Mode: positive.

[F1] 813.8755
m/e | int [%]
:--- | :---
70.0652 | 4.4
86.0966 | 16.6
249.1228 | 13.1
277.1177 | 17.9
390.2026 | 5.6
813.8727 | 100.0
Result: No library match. No confident formula. By mass alone: 86.0966 C5H12N+, 70.0652 C4H8N+. Often a marker: 86.0966 (leucine or isoleucine immonium), 70.0652 (proline immonium); isomers are possible. RT 9.5 min.

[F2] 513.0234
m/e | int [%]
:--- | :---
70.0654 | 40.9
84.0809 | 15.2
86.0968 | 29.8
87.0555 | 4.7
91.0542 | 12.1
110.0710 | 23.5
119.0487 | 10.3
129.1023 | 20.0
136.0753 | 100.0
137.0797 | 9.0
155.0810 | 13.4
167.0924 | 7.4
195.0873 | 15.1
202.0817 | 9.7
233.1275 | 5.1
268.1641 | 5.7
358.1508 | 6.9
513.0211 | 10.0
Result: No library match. No confident formula. By mass alone: 167.0924 C7H11N4O+, 129.1023 C6H13N2O+, 110.0710 C5H8N3+, 91.0542 C7H7+, 86.0968 C5H12N+, 84.0809 C5H10N+, 70.0654 C4H8N+. Often a marker: 110.0710 (histidine immonium), 86.0968 (leucine or isoleucine immonium), 84.0809 (lysine or pipecolate immonium); isomers are possible. RT 8.2 min.

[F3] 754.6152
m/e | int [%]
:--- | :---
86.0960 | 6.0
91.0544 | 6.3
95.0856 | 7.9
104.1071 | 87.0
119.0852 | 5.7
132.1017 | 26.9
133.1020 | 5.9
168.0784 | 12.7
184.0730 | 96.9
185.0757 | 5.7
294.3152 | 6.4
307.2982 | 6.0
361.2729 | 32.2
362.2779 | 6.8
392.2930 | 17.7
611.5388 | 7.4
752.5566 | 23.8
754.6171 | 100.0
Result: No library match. Ranked ion formulas (unconfirmed): C42H85NNaO8+, score 0.12. By mass alone: 132.1017 C6H14NO2+, 119.0852 C9H11+, 104.1071 C5H14NO+, 95.0856 C7H11+, 91.0544 C7H7+, 86.0960 C5H12N+. Often a marker: 104.1071 (choline); isomers are possible. RT 23.7 min.

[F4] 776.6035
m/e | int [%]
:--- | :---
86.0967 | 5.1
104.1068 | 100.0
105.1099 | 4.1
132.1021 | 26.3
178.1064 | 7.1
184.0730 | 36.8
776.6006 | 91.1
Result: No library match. No confident formula. By mass alone: 132.1021 C6H14NO2+, 104.1068 C5H14NO+, 86.0967 C5H12N+. Often a marker: 104.1068 (choline); isomers are possible. RT 21.9 min.

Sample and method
Organism: Orbicella faveolata
MS platform: impact II
Preparation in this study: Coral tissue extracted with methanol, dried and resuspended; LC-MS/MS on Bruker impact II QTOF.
Time: Winter
Health: SCTLD present
Treatment: amoxicillin
Setting: Sand
Material: coral tissue extract
Data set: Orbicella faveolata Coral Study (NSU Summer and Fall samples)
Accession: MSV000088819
